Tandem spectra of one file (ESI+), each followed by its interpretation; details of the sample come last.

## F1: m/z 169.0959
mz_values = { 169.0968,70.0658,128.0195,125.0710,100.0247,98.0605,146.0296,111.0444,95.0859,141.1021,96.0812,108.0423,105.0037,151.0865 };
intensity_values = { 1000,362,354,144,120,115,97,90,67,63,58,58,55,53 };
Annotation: C8H13N2O2+; most likely C8H12N2O2 as [M+H]+. No structure assigned. Observed at 61 s.
Assigned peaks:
- 70.0658 = C4H8N+ (loss of C4H5NO2)
- 95.0859 = C7H11+ (loss of CH2N2O2)
- 96.0812 = C6H10N+ (loss of C2H3NO2)
- 98.0605 = C5H8NO+ (loss of C3H5NO)
- 111.0444 = C6H7O2+ (loss of C2H6N2)
- 125.0710 = C6H9N2O+ (loss of C2H4O)
- 141.1021 = C7H13N2O+ (loss of CO)
- 151.0865 = C8H11N2O+ (loss of H2O)
- 169.0968 = precursor

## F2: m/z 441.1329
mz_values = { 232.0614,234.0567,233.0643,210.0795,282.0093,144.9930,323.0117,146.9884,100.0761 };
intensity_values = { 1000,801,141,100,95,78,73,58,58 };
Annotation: Ion formula probably C14H30N2NaO8S2+. Observed at 77 s.
Assigned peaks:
- 100.0761 = C5H10NO+
- 144.9930 = C3H6NaO3S+
- 210.0795 = C7H16NO4S+

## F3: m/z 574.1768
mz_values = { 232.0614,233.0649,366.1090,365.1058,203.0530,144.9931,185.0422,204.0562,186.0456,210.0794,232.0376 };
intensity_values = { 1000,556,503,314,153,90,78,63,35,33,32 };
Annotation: Formula candidates: C32H27F3N3O2S+ 0.58. The first would be C32H26F3N3O2S as [M+H]+. Observed at 78 s.

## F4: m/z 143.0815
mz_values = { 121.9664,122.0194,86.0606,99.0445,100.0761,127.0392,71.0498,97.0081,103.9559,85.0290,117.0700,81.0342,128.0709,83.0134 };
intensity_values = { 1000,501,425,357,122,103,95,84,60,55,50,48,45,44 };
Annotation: The ion is C6H11N2O2+. Some main peaks are unassigned, so the spectrum may be mixed. Observed at 135 s.

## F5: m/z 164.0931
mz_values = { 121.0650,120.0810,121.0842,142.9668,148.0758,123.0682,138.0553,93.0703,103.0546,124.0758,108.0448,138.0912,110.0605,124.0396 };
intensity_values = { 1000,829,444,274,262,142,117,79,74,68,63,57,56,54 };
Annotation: The ion is C7H10N5+. This scan alone may not settle the call. Some main peaks are unassigned, so the spectrum may be mixed. Observed at 138 s.

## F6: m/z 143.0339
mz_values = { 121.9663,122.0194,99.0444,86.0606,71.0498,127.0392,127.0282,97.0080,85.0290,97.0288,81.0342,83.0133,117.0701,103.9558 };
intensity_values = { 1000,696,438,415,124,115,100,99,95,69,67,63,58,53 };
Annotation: The ion is C6H7O4+. Some main peaks are unassigned, so the spectrum may be mixed. Observed at 155 s.

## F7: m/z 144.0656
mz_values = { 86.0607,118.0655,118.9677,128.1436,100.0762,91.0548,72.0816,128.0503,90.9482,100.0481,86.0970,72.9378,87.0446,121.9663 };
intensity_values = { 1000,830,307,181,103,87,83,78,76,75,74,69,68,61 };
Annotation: The ion is C6H10NO3+. Some main peaks are unassigned, so the spectrum may be mixed. Observed at 182 s.

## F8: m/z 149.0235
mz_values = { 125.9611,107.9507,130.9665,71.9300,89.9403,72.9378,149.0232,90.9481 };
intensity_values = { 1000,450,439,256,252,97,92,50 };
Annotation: Likely inorganic or metal-containing ion. Observed at 272 s.

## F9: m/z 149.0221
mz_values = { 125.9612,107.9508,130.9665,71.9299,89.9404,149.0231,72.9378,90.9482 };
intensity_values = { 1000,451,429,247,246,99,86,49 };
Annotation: Likely inorganic or metal-containing ion. Observed at 274 s.

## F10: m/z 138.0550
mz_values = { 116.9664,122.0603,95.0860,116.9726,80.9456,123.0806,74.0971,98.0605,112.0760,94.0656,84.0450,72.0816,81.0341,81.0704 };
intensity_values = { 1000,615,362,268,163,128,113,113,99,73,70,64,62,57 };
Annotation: Ion formula probably C7H8NO2+. Some main peaks are unassigned, so the spectrum may be mixed. Observed at 424 s.

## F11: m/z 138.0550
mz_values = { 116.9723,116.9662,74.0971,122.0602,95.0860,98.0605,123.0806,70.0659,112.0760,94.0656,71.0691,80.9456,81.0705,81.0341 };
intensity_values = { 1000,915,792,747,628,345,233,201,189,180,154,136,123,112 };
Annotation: Ion formula probably C7H8NO2+. Some main peaks are unassigned, so the spectrum may be mixed. Observed at 439 s.

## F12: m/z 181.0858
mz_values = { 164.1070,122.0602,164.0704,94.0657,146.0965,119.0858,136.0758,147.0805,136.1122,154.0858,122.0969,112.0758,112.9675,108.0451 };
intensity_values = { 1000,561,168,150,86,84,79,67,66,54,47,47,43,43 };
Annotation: Ion formula probably C10H13O3+. Some main peaks are unassigned, so the spectrum may be mixed. Observed at 442 s.

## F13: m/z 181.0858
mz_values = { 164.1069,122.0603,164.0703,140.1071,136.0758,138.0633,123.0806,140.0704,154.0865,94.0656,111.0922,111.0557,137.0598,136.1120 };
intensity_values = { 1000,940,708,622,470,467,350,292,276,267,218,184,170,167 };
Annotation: Ion formula probably C10H13O3+. Some main peaks are unassigned, so the spectrum may be mixed. Observed at 451 s.

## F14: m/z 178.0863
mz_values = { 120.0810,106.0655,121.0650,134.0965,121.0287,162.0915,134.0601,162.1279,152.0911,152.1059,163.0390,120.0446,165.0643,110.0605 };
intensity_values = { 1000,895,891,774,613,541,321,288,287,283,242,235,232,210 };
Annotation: C10H12NO2+; most likely C10H11NO2 as [M+H]+. No structure assigned. Observed at 454 s.
Assigned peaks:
- 106.0655 = C7H8N+ (loss of C3H4O2)
- 110.0605 = C6H8NO+ (loss of C4H4O)
- 120.0446 = C7H6NO+ (loss of C3H6O)
- 120.0810 = C8H10N+ (loss of C2H2O2)
- 121.0287 = C7H5O2+ (loss of C3H7N)
- 121.0650 = C8H9O+ (loss of C2H3NO)
- 134.0601 = C8H8NO+ (loss of C2H4O)
- 134.0965 = C9H12N+ (loss of CO2)

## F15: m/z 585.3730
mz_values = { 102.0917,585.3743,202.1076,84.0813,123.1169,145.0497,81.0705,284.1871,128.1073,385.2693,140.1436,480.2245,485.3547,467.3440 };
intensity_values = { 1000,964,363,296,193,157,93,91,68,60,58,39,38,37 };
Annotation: Ion formula probably C30H53N2O9+. Observed at 458 s.
Candidates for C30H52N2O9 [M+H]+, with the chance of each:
- CC1(C)CC(OC(=O)CCC(=O)OC2CC(C)(C)N(CCOC(=O)CCC(=O)O)C(C)(C)C2)CC(C)(C)N1CCO (in silico) (10%)
- something else (90%)
Assigned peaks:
- 81.0705 = C6H9+
- 84.0813 = C5H10N+
- 102.0917 = C5H12NO+
- 123.1169 = C9H15+
- 128.1073 = C7H14NO+
- 140.1436 = C9H18N+
- 145.0497 = C6H9O4+
- 202.1076 = C9H16NO4+
- 284.1871 = C15H26NO4+
- 585.3743 = precursor

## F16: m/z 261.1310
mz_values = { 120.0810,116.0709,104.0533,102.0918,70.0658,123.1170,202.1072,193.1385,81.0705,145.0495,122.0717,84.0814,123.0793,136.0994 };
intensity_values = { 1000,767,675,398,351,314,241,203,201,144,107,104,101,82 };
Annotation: Small ions: 123.1170 C9H15+, 122.0717 C6H8N3+, 120.0810 C8H10N+, 116.0709 C5H10NO2+, 102.0918 C5H12NO+, 84.0814 C5H10N+, 81.0705 C6H9+. Possible markers: 120.0810 (phenylalanine immonium). Observed at 458 s.

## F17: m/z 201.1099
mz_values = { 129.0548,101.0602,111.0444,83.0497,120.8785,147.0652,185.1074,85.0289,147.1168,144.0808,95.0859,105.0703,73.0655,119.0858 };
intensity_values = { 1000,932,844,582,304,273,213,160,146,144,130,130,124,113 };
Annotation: Possibly a dimer of the ion at 101.0602. Small ions: 129.0548 C6H9O3+. Observed at 464 s.

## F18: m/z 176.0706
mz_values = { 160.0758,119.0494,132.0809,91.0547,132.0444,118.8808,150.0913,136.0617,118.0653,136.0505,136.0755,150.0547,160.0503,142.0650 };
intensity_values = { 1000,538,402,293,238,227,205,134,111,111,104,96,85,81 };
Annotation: The ion is C10H10NO2+. Observed at 468 s.
Assigned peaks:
- 91.0547 = C7H7+ (loss of C3H3NO2)
- 118.0653 = C8H8N+ (loss of C2H2O2)
- 119.0494 = C8H7O+ (loss of C2H3NO)
- 132.0444 = C8H6NO+ (loss of C2H4O)
- 132.0809 = C9H10N+ (loss of CO2)
- 150.0547 = C8H8NO2+ (loss of C2H2)

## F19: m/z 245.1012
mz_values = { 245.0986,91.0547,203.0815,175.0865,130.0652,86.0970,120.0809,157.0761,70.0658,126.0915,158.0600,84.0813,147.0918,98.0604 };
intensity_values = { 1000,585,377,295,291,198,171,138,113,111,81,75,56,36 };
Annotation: Small ions: 147.0918 C9H11N2+, 126.0915 C7H12NO+, 120.0809 C8H10N+, 98.0604 C5H8NO+, 91.0547 C7H7+, 86.0970 C5H12N+, 84.0813 C5H10N+. Possible markers: 120.0809 (phenylalanine immonium), 91.0547 (benzyl or tropylium), 86.0970 (leucine or isoleucine immonium). Observed at 474 s.

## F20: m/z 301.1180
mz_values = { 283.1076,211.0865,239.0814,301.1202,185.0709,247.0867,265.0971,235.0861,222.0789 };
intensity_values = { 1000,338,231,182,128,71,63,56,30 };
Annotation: [M+H]+ of C16H16N2O4; best candidate, uncertain: 3,4,5-trihydroxy-1-(9H-pyrido[3,4-b]indol-1-yl)pentan-1-one, O=C(CC(O)C(O)CO)c1nccc2c1[nH]c1ccccc12. Observed at 474 s.
Candidates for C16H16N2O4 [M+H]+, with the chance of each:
- 3,4,5-trihydroxy-1-(9H-pyrido[3,4-b]indol-1-yl)pentan-1-one, O=C(CC(O)C(O)CO)c1nccc2c1[nH]c1ccccc12 (64%)
- 3,4,5-trihydroxy-2-(9H-pyrido[3,4-b]indol-1-yl)pentanal, O=CC(c1nccc2c1[nH]c1ccccc12)C(O)C(O)CO (3%)
- something else (33%)
Assigned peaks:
- 185.0709 = C11H9N2O+
- 211.0865 = C13H11N2O+ (loss of C3H6O3)
- 235.0861 = C15H11N2O+ (loss of CH6O3)
- 239.0814 = C14H11N2O2+ (loss of C2H6O2)
- 247.0867 = C16H11N2O+ (loss of 3 H2O)
- 265.0971 = C16H13N2O2+ (loss of 2 H2O)
- 283.1076 = C16H15N2O3+ (loss of H2O)
- 301.1202 = precursor

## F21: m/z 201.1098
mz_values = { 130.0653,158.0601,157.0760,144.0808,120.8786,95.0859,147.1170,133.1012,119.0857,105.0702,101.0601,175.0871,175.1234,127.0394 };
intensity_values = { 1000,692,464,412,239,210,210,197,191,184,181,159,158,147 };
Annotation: Small ions: 127.0394 C6H7O3+. Observed at 480 s.

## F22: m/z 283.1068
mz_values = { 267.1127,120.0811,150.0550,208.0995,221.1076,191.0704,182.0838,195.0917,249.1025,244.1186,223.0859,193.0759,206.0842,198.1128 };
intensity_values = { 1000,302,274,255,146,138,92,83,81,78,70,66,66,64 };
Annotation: Likely calcium adduct ion: CaC10H22NO4Na+. Observed at 482 s.

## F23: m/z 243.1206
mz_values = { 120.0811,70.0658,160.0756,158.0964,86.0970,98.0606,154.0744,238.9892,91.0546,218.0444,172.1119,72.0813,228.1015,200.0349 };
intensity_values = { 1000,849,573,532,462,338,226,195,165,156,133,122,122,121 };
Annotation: Small ions: 160.0756 C10H10NO+, 120.0811 C8H10N+, 98.0606 C5H8NO+, 91.0546 C7H7+, 86.0970 C5H12N+, 72.0813 C4H10N+. Possible markers: 120.0811 (phenylalanine immonium), 91.0546 (benzyl or tropylium), 86.0970 (leucine or isoleucine immonium). Observed at 490 s.

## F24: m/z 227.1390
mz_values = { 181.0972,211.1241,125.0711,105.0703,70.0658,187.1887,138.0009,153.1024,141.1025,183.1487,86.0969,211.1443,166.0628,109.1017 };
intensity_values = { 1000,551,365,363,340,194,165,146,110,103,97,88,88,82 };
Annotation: Ion formula probably C11H19N2O3+. Observed at 493 s.
Assigned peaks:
- 70.0658 = C4H8N+
- 86.0969 = C5H12N+
- 105.0703 = C8H9+
- 109.1017 = C8H13+
- 125.0711 = C6H9N2O+
- 141.1025 = C7H13N2O+ (loss of C4H6O2)
- 153.1024 = C8H13N2O+ (loss of C3H6O2)
- 181.0972 = C9H13N2O2+ (loss of C2H6O)
- 183.1487 = C10H19N2O+ (loss of CO2)

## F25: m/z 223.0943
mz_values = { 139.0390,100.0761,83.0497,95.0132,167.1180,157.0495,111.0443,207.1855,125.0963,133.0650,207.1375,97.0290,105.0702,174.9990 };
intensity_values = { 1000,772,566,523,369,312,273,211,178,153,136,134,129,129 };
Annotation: Ion formula probably C10H16NaO4+. This spectrum alone may not be enough to confirm it. Observed at 497 s.
Assigned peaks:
- 83.0497 = C5H7O+
- 95.0132 = C5H3O2+
- 97.0290 = C5H5O2+
- 105.0702 = C8H9+
- 111.0443 = C6H7O2+
- 125.0963 = C8H13O+ (loss of C2H3NaO3)
- 133.0650 = C9H9O+ (loss of CH7NaO3)
- 139.0390 = C7H7O3+ (loss of C3H9NaO)
- 157.0495 = C7H9O4+ (loss of C3H7Na)

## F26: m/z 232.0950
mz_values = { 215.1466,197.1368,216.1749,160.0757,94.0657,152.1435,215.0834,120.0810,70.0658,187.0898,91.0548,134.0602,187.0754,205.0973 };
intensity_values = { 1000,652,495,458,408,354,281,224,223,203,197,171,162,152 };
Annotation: Small ions: 160.0757 C10H10NO+, 120.0810 C8H10N+, 94.0657 C6H8N+, 91.0548 C7H7+. Possible markers: 120.0810 (phenylalanine immonium), 91.0548 (benzyl or tropylium). Observed at 507 s.

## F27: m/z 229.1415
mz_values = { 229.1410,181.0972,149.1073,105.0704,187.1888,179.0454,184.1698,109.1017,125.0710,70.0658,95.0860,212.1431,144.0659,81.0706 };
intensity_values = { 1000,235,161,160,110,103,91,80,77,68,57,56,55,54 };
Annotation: Small ions: 149.1073 C9H13N2+. Observed at 508 s.

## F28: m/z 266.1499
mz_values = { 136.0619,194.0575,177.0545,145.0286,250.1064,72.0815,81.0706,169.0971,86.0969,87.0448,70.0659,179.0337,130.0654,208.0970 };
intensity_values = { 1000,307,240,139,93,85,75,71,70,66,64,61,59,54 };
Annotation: Small ions: 169.0971 C8H13N2O2+, 130.0654 C9H8N+, 86.0969 C5H12N+. Observed at 520 s.

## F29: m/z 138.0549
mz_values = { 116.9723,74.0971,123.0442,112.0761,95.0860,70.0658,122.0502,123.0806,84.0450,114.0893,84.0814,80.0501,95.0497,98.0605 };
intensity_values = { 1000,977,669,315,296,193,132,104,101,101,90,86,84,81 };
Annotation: The ion is C7H8NO2+. Some main peaks are unassigned, so the spectrum may be mixed. Observed at 525 s.

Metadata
Instrument: Q Exactive
Sample metadata: run type: medium control; extract: ethyl acetate; medium: OBA agar
Title: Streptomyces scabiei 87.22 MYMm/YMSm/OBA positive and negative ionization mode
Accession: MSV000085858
